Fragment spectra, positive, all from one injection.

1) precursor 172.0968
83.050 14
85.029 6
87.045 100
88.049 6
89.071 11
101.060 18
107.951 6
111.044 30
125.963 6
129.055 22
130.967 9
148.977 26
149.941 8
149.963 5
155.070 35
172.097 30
Tentative composition C8H14NO3+. Confidence 0.80. Retention 1.0 min.
Fragment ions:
- 172.097 C8H14NO3+ (precursor)
- 155.070 C8H11O3+ (NH3 lost)
- 129.055 C6H9O3+ (C2H5N lost)
- 111.044 C6H7O2+ (C2H7NO lost)
- 101.060 C5H9O2+ (C3H5NO lost)
- 87.045 C4H7O2+ (C4H7NO lost)
- 85.029 C4H5O2+ (C4H9NO lost)
- 83.050 C5H7O+ (C3H7NO2 lost)

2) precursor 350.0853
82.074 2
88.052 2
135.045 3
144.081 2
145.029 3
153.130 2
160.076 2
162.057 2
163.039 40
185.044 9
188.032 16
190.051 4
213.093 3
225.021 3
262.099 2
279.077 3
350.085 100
Ion C14H17NNaO8+, likely [M+Na]+ of C14H17NO8; structure open. This scan alone may not settle the call. Confidence 0.87. Retention 1.0 min.
Fragment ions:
- 350.085 C14H17NNaO8+ (precursor)
- 190.051 C10H8NO3+
- 188.032 C8H7NNaO3+
- 185.044 C8H9O5+
- 163.039 C9H7O3+
- 160.076 C10H10NO+
- 145.029 C9H5O2+
- 144.081 C10H10N+
Chance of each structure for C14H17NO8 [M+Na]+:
- HBOA + O-Hex, O=C1Nc2ccccc2OC1OC1OC(CO)C(O)C(O)C1O: 28%
- O=C1Oc2ccccc2NC1OC1OC(CO)C(O)C(O)C1O: 4%
- none of these: 68%

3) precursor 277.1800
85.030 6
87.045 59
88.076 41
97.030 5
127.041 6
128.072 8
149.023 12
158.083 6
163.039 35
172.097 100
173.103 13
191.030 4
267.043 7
Small ions: 88.076 C4H10NO+, 87.045 C4H7O2+. Retention 1.1 min.

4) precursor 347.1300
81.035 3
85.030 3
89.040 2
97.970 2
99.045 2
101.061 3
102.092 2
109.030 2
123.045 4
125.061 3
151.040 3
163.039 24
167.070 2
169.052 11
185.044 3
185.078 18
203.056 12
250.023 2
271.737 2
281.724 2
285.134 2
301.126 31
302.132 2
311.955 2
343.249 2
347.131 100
Ion C13H24NaO9+, likely [M+Na]+ of C13H24O9; structure open. Confidence 0.85. Retention 1.1 min.
Fragment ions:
- 347.131 C13H24NaO9+ (precursor)
- 301.126 C12H22NaO7+ (CH2O2 lost)
- 203.056 C8H11O6+
- 185.078 C7H14NaO4+
- 185.044 C8H9O5+
- 167.070 C9H11O3+
- 163.039 C9H7O3+
- 81.035 C5H5O+

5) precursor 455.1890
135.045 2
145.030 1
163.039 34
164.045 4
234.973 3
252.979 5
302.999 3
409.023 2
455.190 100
[M+Na]+ of C20H32O10; best candidate, uncertain: 1,4,7,14,17,20-hexaoxacyclohexacosane-8,13,21,26-tetrone, O=C1CCCCC(=O)OCCOCCOC(=O)CCCCC(=O)OCCOCCO1. Class: Carboxylic acids and derivatives. Another ion of the same compound would help confirm this. Confidence 0.69. Retention 1.0 min.
Fragment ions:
- 455.190 C20H32NaO10+ (precursor)
- 163.039 C9H7O3+

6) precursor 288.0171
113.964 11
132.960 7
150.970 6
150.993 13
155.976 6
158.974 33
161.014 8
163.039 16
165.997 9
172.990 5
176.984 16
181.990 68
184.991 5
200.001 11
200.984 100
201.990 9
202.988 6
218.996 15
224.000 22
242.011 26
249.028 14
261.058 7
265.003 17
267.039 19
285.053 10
Precursor loses CH2O2 to 242.011, C5H7NO3 to 158.974. Retention 1.2 min.

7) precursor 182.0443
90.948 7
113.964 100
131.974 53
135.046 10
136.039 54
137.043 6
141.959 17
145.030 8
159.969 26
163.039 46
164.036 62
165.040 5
Ion C8H8NO4+, likely [M+H]+ of C8H7NO4; structure open. Some main peaks are unassigned, so the spectrum may be mixed. Retention 1.0 min.

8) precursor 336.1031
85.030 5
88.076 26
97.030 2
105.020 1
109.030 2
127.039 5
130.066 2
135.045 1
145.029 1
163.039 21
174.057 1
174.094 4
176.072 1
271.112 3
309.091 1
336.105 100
Ranked ion formulas (unconfirmed): C20H15FNO3+ (71% of fragment height). Small ions: 130.066 C9H8N+, 127.039 C6H7O3+, 88.076 C4H10NO+. Retention 1.0 min.

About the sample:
Organism or sample type: Zea mays
MS platform: Q-Exactive
Method: Q-Exactive LC-MS/MS
Health: healthy
Project: 3D-Maize I
